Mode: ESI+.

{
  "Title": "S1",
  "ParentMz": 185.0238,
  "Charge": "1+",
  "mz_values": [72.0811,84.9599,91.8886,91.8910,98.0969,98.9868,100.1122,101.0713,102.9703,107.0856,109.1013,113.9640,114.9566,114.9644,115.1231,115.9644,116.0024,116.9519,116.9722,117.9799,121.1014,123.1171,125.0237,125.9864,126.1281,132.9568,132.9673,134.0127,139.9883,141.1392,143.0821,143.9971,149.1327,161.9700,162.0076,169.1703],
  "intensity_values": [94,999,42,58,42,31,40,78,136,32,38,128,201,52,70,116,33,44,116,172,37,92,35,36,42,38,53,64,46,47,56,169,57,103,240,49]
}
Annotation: Reads as inorganic or metal-containing ion. Confidence 0.80. RT 235 s.

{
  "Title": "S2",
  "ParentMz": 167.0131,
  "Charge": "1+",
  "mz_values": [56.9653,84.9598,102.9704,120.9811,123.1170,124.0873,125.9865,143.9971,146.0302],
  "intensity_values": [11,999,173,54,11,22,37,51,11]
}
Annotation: Reads as inorganic or metal-containing ion. Confidence 0.80. RT 227 s.

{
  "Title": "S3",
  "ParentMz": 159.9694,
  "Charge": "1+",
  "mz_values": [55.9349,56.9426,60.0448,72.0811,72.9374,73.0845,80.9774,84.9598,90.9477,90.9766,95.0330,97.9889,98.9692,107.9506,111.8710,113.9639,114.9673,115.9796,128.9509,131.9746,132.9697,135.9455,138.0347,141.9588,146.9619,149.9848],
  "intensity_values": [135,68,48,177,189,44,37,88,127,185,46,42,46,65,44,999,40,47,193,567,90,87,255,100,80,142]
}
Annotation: Reads as inorganic or metal-containing ion. Confidence 0.80. RT 227 s.

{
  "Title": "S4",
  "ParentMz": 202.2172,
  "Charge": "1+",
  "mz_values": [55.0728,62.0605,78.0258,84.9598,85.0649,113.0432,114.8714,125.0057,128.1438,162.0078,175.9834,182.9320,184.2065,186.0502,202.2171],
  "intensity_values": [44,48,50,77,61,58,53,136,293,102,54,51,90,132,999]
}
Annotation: Composition C12H28NO+; not identified further. This scan alone may not settle the call. RT 224 s.

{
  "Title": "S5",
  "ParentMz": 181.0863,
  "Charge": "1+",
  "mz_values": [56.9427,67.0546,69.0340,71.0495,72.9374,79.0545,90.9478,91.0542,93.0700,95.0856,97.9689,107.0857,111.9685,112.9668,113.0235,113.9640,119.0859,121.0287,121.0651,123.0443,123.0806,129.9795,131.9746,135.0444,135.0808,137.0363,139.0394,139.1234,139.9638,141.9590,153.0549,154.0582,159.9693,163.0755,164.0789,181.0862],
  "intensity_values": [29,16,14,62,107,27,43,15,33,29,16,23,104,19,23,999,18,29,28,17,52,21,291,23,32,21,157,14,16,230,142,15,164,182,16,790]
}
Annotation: Best ion formula, uncertain: C10H13O3+. Much of the strong signal is not assigned to this ion. RT 234 s.

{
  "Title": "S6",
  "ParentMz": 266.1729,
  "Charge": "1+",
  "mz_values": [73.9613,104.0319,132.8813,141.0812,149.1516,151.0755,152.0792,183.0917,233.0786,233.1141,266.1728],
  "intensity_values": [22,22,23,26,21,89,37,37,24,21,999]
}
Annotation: Best ion formula, uncertain: C13H25NNaO3+. Another ion of the same compound would help confirm this. RT 228 s.

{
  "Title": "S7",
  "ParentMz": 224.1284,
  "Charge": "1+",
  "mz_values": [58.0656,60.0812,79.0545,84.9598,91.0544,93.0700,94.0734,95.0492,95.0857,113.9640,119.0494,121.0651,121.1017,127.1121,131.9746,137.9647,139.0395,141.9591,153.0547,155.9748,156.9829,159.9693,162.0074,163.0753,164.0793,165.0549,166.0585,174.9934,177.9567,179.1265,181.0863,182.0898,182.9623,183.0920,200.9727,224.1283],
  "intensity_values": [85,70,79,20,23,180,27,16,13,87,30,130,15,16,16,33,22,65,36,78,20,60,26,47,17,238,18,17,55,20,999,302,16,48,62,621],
  "label": ["C3H8N+","C3H10N+","C6H7+","","","C7H9+","","","","","","C8H9O+","","","","","","","","","","","","C10H11O2+ (loss of C2H7NO)","","C9H9O3+ (loss of C3H9N)","","","","","C10H13O3+ (loss of C2H5N)","","","","","C12H18NO3+ precursor"]
}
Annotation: Best ion formula, uncertain: C12H18NO3+. Confidence 0.88. RT 234 s.

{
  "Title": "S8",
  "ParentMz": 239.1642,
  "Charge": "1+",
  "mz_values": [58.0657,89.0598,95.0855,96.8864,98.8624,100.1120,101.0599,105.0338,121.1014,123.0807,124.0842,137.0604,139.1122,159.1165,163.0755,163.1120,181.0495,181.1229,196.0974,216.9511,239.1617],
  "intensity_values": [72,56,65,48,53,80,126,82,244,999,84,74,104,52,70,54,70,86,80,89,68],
  "label": ["","","C7H11+","","","","C5H9O2+","C7H5O+","C9H13+","C8H11O+","","C8H9O2+","C9H15O+","C12H15+ (loss of C2H8O3)","","C11H15O+ (loss of C3H8O2)","","C11H17O2+ (loss of C3H6O)","","",""]
}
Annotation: Ion C14H23O3+, likely [M+H]+ of C14H22O3; structure open. Confidence 0.88. RT 224 s.
Possible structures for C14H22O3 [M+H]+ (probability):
2-[(3S,4R)-4-methyl-2-oxo-3-(3-oxobutyl)cyclohexyl]propanal, CC(=O)CCC1C(=O)C(C(C)C=O)CCC1C, p=0.11
CC(=O)CC=C=C1C(C)(C)CC(O)CC1(C)O, p=0.03
none of these, p=0.86

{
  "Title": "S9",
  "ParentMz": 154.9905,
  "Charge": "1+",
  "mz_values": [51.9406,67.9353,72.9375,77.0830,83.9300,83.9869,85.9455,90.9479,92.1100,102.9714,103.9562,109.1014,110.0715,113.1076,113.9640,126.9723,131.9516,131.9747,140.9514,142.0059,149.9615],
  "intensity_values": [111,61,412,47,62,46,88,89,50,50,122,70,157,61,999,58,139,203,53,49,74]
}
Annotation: Reads as inorganic or metal-containing ion. Confidence 0.80. RT 239 s.

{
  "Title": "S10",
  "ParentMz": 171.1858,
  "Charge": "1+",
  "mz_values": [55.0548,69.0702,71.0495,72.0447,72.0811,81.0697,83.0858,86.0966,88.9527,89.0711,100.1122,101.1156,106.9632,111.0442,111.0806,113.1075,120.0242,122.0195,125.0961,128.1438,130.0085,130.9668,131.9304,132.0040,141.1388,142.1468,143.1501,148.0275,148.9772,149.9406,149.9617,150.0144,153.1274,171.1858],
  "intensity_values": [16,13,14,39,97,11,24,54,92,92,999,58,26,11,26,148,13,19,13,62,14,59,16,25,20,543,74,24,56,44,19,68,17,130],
  "label": ["","","","","C4H10N+ (loss of C6H13N)","","","C5H12N+ (loss of C5H11N)","","","C6H14N+ (loss of C4H9N)","","","","","C6H13N2+ (loss of C4H10)","","","","C8H18N+ (loss of C2H5N)","","","","","","","","","","","","","","C10H23N2+ precursor"]
}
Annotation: Ion C10H23N2+, likely [M+H]+ of C10H22N2; structure open. Confidence 0.89. RT 229 s.
Possible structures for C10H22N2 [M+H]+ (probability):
N,N,N',N'-tetraethylethene-1,2-diamine, CCN(C=CN(CC)CC)CC, p=0.17
none of these, p=0.83

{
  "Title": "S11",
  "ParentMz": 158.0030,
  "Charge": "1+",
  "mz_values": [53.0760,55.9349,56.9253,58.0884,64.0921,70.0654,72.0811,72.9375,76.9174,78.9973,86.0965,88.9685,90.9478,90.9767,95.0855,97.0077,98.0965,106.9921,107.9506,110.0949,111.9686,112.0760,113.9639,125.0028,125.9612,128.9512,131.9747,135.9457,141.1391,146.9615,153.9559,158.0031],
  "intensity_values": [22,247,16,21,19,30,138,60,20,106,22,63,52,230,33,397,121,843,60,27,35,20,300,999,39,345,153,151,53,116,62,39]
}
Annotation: Reads as inorganic or metal-containing ion. This scan alone may not settle the call. Confidence 0.78. RT 226 s.

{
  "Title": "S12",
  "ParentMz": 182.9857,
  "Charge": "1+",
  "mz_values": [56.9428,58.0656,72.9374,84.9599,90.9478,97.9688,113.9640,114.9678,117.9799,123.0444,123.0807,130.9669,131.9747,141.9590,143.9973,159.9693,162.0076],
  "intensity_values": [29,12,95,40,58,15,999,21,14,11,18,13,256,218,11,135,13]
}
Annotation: Reads as inorganic or metal-containing ion. Confidence 0.80. RT 237 s.

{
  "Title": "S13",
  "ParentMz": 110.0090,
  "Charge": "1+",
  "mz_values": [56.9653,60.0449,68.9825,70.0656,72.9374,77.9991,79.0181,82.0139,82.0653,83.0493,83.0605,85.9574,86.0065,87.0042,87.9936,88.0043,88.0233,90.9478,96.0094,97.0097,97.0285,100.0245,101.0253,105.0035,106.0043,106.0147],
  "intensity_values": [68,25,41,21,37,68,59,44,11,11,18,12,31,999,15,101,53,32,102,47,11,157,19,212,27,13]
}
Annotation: Probably not a sample metabolite as such: magnesium adduct ion, MgC3H4NO2+. Confidence 0.94. RT 230 s.

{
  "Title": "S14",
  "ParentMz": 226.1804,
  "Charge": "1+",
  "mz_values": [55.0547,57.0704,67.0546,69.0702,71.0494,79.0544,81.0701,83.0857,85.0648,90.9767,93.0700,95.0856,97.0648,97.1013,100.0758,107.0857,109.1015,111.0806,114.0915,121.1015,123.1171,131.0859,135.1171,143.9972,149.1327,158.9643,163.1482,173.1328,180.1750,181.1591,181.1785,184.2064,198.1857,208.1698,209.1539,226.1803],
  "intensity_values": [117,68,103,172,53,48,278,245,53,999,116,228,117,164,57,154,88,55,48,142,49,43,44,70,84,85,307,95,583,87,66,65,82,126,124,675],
  "label": ["C4H7+","C4H9+","C5H7+","C5H9+","C4H7O+","C6H7+","C6H9+","C6H11+","C5H9O+","","C7H9+","C7H11+","C6H9O+","C7H13+","C5H10NO+","C8H11+","C8H13+","C7H11O+","C6H12NO+","C9H13+","C9H15+","C10H11+ (loss of C3H13NO2)","C10H15+ (loss of C3H9NO2)","","C11H17+ (loss of C2H7NO2)","","C12H19+ (loss of CH5NO2)","C13H17+ (loss of 2 H2O + NH3)","C12H22N+ (loss of CH2O2)","C12H21O+ (loss of CH3NO)","","","C12H24NO+ (loss of CO)","C13H22NO+ (loss of H2O)","C13H21O2+ (loss of NH3)","C13H24NO2+ precursor"]
}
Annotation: Best ion formula, uncertain: C13H24NO2+. Confidence 0.88. RT 228 s.

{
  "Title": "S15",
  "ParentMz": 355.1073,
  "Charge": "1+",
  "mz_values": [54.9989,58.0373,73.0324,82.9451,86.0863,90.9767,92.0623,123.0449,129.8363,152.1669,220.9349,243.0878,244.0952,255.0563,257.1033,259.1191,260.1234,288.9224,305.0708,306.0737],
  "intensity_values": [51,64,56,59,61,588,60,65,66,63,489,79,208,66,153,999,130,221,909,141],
  "label": ["","","","","","","","C7H7O2+","","","","C12H11N4O2+","C12H12N4O2+•","","C13H13N4O2+ (loss of CH6O3S)","C13H15N4O2+ (loss of CH4O3S)","","","C13H13N4O3S+ (loss of CH6O2)",""]
}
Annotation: Ion C14H19N4O5S+, likely [M+H]+ of C14H18N4O5S; structure open. This scan alone may not settle the call. Confidence 0.90. RT 223 s.

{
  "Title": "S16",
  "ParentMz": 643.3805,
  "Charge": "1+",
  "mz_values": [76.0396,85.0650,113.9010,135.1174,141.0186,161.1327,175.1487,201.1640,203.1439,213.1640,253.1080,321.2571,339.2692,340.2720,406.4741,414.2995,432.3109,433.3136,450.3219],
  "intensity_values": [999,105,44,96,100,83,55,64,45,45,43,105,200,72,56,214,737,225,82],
  "label": ["C2H6NO2+","C5H9O+","","C10H15+","C6H5O4+","C12H17+","C13H19+","C15H21+","C14H19O+","C16H21+","C13H17O5+","","C24H35O+","","","","C26H42NO4+","","C26H44NO5+"]
}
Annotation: [M+NH4]+ of C32H51NO11; a weak lead is Glycochenodeoxycholic acid 3-glucuronide, CC(CCC(=O)NCC(=O)O)C1CCC2C3C(O)CC4CC(OC5OC(C(=O)O)C(O)C(O)C5O)CCC4(C)C3CCC12C or something close to it. Confidence 0.52. RT 235 s.
Possible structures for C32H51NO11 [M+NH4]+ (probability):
Glycochenodeoxycholic acid 3-glucuronide, CC(CCC(=O)NCC(=O)O)C1CCC2C3C(O)CC4CC(OC5OC(C(=O)O)C(O)C(O)C5O)CCC4(C)C3CCC12C, p=0.33
none of these, p=0.67
